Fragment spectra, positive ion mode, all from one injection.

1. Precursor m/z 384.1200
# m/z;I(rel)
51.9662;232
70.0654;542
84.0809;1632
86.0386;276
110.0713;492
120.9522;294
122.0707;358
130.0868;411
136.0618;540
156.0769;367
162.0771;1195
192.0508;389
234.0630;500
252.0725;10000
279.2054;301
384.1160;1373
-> Fragments with one fitting formula: 136.0618 C5H6N5+, 84.0809 C5H10N+, 70.0654 C4H8N+. Often a marker: 84.0809 (lysine or pipecolate immonium); isomers are possible. Elutes at 0.6 min.

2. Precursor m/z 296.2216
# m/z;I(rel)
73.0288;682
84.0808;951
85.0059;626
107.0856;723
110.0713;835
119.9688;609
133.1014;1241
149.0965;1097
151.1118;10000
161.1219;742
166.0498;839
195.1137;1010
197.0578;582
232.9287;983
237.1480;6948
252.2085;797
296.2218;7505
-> Likely formula C17H30NO3 ([M]+, ion C17H30NO3+). (p = 0.90). Elutes at 2.3 min.
Peaks: 296.2218: C17H30NO3+ (precursor); 237.1480: C14H21O3+ (loss of C3H9N); 151.1118: C10H15O+ (loss of C7H15NO2); 149.0965: C10H13O+ (loss of C7H17NO2); 133.1014: C10H13+ (loss of C7H17NO3); 107.0856: C8H11+ (loss of C9H19NO3); 84.0808: C5H10N+; 73.0288: C3H5O2+
Possible structures for C17H30NO3 [M]+ (probability): 0.13 CCC=CCC1C(=O)CCC1CC(=O)OCC[N+](C)(C)C (in silico); 0.06 C[N+](C)(C)CCOC(=O)CC12CC3CC(CC(O)(C3)C1)C2 (in silico); 0.81 none of these

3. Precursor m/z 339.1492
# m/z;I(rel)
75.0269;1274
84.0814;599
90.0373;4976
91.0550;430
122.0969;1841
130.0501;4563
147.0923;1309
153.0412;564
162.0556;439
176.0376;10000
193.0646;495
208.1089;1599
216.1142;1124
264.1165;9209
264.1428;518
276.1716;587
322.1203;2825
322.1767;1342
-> Precursor loses C2H5NO2 to 264.1165. Fragments with one fitting formula: 147.0923 C9H11N2+, 130.0501 C5H8NO3+, 122.0969 C8H12N+, 84.0814 C5H10N+. Ranked ion formulas (unconfirmed): C15H23N4O3S+ (score 0.33, explains 86%). Elutes at 2.8 min.

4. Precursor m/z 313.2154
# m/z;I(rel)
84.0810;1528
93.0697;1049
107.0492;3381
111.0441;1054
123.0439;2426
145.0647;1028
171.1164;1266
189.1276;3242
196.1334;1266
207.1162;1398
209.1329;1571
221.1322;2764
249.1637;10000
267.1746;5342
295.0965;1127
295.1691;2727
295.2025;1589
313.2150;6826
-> Precursor loses C2H6O to 267.1746. Fragments with one fitting formula: 171.1164 C13H15+, 123.0439 C7H7O2+, 111.0441 C6H7O2+, 107.0492 C7H7O+, 93.0697 C7H9+, 84.0810 C5H10N+. Often a marker: 84.0810 (lysine or pipecolate immonium); isomers are possible. Elutes at 2.9 min.

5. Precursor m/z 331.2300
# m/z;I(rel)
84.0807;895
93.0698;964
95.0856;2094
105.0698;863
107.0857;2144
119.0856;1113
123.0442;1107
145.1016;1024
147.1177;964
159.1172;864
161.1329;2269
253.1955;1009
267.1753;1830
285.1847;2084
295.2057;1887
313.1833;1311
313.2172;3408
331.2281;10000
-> Fragments with one fitting formula: 123.0442 C7H7O2+, 119.0856 C9H11+, 107.0857 C8H11+, 105.0698 C8H9+, 95.0856 C7H11+, 93.0698 C7H9+, 84.0807 C5H10N+. Often a marker: 84.0807 (lysine or pipecolate immonium); isomers are possible. Elutes at 3.3 min.

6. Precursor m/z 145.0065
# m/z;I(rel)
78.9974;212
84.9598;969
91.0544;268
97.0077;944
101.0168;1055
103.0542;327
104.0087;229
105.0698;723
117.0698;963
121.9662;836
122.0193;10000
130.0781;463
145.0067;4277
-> Precursor loses CO2 to 101.0168. Elutes at 4.2 min.

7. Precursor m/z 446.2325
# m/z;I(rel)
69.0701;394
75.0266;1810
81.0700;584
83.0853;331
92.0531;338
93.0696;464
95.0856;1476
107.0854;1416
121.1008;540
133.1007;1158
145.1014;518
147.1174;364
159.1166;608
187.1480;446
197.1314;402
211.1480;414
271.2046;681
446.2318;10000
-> Fragments with one fitting formula: 159.1166 C12H15+, 147.1174 C11H15+, 145.1014 C11H13+, 133.1007 C10H13+, 121.1008 C9H13+, 107.0854 C8H11+, 95.0856 C7H11+, 93.0696 C7H9+, 83.0853 C6H11+, 81.0700 C6H9+, 69.0701 C5H9+. Elutes at 4.6 min.

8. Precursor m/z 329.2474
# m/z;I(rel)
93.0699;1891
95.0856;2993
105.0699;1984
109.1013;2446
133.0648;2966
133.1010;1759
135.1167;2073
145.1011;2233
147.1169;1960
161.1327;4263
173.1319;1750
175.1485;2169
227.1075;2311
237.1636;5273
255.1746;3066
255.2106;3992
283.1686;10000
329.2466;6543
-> The ion is C22H33O2+. This scan alone may not settle the call. (p = 0.92). Elutes at 4.6 min.
Peaks: 329.2466: C22H33O2+ (precursor); 255.2106: C19H27+ (loss of C3H6O2); 255.1746: C18H23O+ (loss of C4H10O); 175.1485: C13H19+ (loss of C9H14O2); 173.1319: C13H17+ (loss of C9H16O2); 161.1327: C12H17+ (loss of C10H16O2); 147.1169: C11H15+ (loss of C11H18O2); 145.1011: C11H13+ (loss of C11H20O2); 135.1167: C10H15+ (loss of C12H18O2); 133.1010: C10H13+ (loss of C12H20O2); 133.0648: C9H9O+ (loss of C13H24O); 109.1013: C8H13+; 105.0699: C8H9+; 95.0856: C7H11+; 93.0699: C7H9+

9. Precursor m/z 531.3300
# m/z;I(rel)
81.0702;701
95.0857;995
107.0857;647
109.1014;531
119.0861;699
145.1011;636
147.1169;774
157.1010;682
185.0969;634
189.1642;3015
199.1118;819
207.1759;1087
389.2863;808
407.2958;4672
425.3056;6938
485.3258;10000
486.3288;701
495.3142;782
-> Best ion formula, uncertain: C31H47O7+. (p = 0.58). Elutes at 4.6 min.
Peaks: 485.3258: C30H45O5+ (loss of CH2O2); 425.3056: C28H41O3+ (loss of C3H6O4); 407.2958: C28H39O2+ (loss of C3H8O5); 199.1118: C14H15O+; 189.1642: C14H21+; 185.0969: C13H13O+; 157.1010: C12H13+; 147.1169: C11H15+; 145.1011: C11H13+; 119.0861: C9H11+; 109.1014: C8H13+; 107.0857: C8H11+; 95.0857: C7H11+; 81.0702: C6H9+

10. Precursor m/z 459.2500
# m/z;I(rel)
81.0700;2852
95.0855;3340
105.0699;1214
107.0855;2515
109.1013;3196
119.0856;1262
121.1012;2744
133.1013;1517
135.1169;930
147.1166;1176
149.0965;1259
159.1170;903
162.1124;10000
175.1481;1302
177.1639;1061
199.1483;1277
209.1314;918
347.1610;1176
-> Fragments with one fitting formula: 162.1124 C7H16NO3+, 159.1170 C12H15+, 149.0965 C10H13O+, 147.1166 C11H15+, 135.1169 C10H15+, 133.1013 C10H13+, 121.1012 C9H13+, 119.0856 C9H11+, 109.1013 C8H13+, 107.0855 C8H11+, 105.0699 C8H9+, 95.0855 C7H11+, 81.0700 C6H9+. Ranked ion formulas (unconfirmed): C25H35N2O6+ (score 0.16, explains 96%). Elutes at 5.0 min.

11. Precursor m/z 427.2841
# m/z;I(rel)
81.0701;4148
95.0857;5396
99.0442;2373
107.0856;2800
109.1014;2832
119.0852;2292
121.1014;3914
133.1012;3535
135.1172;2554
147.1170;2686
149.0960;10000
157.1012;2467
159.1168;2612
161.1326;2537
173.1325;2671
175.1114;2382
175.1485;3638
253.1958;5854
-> Likely formula C25H40O4 ([M+Na]+, ion C25H40NaO4+). (p = 0.74). Elutes at 5.5 min.
Peaks: 253.1958: C19H25+ (loss of C6H15NaO4); 175.1485: C13H19+; 175.1114: C12H15O+; 173.1325: C13H17+; 161.1326: C12H17+; 159.1168: C12H15+; 157.1012: C12H13+; 149.0960: C10H13O+; 147.1170: C11H15+; 135.1172: C10H15+; 133.1012: C10H13+; 121.1014: C9H13+; 119.0852: C9H11+; 109.1014: C8H13+; 107.0856: C8H11+; 99.0442: C5H7O2+; 95.0857: C7H11+; 81.0701: C6H9+

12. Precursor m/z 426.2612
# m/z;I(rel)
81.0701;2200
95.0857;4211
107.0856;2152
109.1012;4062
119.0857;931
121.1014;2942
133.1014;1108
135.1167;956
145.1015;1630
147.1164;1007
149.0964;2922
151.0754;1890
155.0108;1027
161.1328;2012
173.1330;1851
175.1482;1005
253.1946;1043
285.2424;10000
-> Best ion formula, uncertain: C21H41KNO5+. This ion alone may not settle the call. (p = 0.76). Elutes at 5.6 min.
Peaks: 285.2424: C17H33O3+ (loss of C4H8KNO2); 253.1946: C19H25+ (loss of C2H16KNO5); 175.1482: C13H19+; 173.1330: C13H17+; 161.1328: C12H17+; 155.0108: C5H8KO3+; 151.0754: C9H11O2+; 149.0964: C10H13O+; 147.1164: C11H15+; 145.1015: C11H13+; 135.1167: C10H15+; 133.1014: C10H13+; 121.1014: C9H13+; 119.0857: C9H11+; 109.1012: C8H13+; 107.0856: C8H11+; 95.0857: C7H11+; 81.0701: C6H9+

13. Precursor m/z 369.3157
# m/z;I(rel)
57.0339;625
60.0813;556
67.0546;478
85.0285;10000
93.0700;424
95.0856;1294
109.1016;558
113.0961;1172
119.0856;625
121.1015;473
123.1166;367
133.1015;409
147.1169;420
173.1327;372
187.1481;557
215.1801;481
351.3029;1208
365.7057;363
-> The ion is C26H41O+. This scan alone may not settle the call. Much of the strong signal is not assigned to this ion. Elutes at 5.6 min.

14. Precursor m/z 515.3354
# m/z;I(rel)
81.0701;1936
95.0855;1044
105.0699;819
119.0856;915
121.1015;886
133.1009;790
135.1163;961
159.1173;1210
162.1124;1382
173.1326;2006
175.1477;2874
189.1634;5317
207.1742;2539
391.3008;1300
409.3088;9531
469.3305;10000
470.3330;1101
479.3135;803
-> Likely formula C31H46O6 ([M+H]+, ion C31H47O6+). (p = 0.81). Elutes at 6.0 min.
Peaks: 479.3135: C31H43O4+ (loss of 2 H2O); 469.3305: C30H45O4+ (loss of CH2O2); 409.3088: C28H41O2+ (loss of C3H6O4); 391.3008: C28H39O+ (loss of C3H8O5); 207.1742: C14H23O+; 189.1634: C14H21+; 175.1477: C13H19+; 173.1326: C13H17+; 159.1173: C12H15+; 135.1163: C10H15+; 133.1009: C10H13+; 121.1015: C9H13+; 119.0856: C9H11+; 105.0699: C8H9+; 95.0855: C7H11+; 81.0701: C6H9+
Possible structures for C31H46O6 [M+H]+ (probability): 0.12 COC(=O)C1(C)CCC2(C(=O)O)CCC3(C)C(=CC(=O)C4C5(C)CCC(O)C(C)(C)C5CCC43C)C2C1 (in silico); 0.06 COC(=O)C1(C)C(O)CCC2(C)C1CCC1(C)C2C(=O)C=C2C3CC(C)(C(=O)O)CCC3(C)CCC21C; 0.82 none of these

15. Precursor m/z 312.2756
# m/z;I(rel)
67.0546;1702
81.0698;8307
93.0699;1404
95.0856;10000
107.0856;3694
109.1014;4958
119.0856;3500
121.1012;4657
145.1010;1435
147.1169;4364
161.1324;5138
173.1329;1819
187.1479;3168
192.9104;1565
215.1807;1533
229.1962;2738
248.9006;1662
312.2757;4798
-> Fragments with one fitting formula: 109.1014 C8H13+, 107.0856 C8H11+, 95.0856 C7H11+, 93.0699 C7H9+, 81.0698 C6H9+, 67.0546 C5H7+. Elutes at 6.4 min.

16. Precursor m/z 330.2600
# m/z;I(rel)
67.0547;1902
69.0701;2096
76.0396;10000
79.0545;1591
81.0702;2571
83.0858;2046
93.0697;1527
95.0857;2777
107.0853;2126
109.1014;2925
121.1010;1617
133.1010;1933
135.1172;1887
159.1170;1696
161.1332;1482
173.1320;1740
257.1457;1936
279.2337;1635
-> Fragments with one fitting formula: 121.1010 C9H13+, 109.1014 C8H13+, 107.0853 C8H11+, 95.0857 C7H11+, 93.0697 C7H9+, 83.0858 C6H11+, 81.0702 C6H9+, 79.0545 C6H7+, 76.0396 C2H6NO2+, 69.0701 C5H9+, 67.0547 C5H7+. Elutes at 6.5 min.

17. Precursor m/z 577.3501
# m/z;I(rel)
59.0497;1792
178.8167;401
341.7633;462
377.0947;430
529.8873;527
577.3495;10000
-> The ion is C34H50NaO6+. This ion alone may not settle the call. Elutes at 8.6 min.

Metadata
Sample origin: Mus musculus
Acquired on: Q Exactive
This injection: method: C18 reverse phase, positive mode, Q Exactive; strain: C57BL/6N; time: surgery; latitude and longitude as deposited: 42.06 N, 87.67 W; material: stool; extract: methanol-water (1:1); sleep: sleep deprivation; treatment: MV
Dataset: ONR Primary - Stool
Repository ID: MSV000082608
